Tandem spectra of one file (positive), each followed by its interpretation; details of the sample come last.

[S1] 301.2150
strong (>30%): 79.053 93.069 [C7H9+] 121.101 [C9H13+] 159.118 301.217 [precursor]
medium (5-30%): 95.086 [C7H11+] 99.046 109.101 [C8H13+] 113.055 128.063 [C10H8+•] 129.090 133.101 [C10H13+] 143.107 [C8H15O2+] 187.148 [C14H19+] 199.149 206.115 207.134 209.097
Which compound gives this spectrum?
Tentative composition C20H29O2+. Estimated probability 0.87. It comes off at 4.6 min.
Structure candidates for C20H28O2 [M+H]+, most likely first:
  0.09 CC1CC23C=CC4C(C)(C(=O)O)CC=CC4(C)C2CCC1C3
  0.03 CC1CC23C=CC4C(C)(C(=O)O)CC=CC4(C)C2CC1CC3
  0.88 none of these

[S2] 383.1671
strong (>30%): 383.167 [precursor]
medium (5-30%): 93.069 121.100 [C9H13+] 323.146 [C15H24NaO6+ (C2H4O2 lost)] 381.186
weak (<5%): 79.052 87.046 95.086 [C7H11+] 122.102 139.109 [C7H16NaO+] 145.098 263.125 [C13H20NaO4+] 301.159 321.162 322.141 322.158 324.150 339.132
Identity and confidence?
Tentative composition C17H28NaO8+. This scan alone may not settle the call. Estimated probability 0.81. It comes off at 4.6 min.

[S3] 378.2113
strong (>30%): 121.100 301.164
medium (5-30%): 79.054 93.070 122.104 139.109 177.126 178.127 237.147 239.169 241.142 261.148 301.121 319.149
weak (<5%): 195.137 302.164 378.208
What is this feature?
Tentative composition C17H32NO8+. This scan alone may not settle the call. It comes off at 4.6 min.

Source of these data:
Source: Homo sapiens
Acquired on: maXis
Study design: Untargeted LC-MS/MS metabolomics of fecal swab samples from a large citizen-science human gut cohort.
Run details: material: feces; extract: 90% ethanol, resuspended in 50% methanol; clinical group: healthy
Project: AmericanGut3K dataset
Accession: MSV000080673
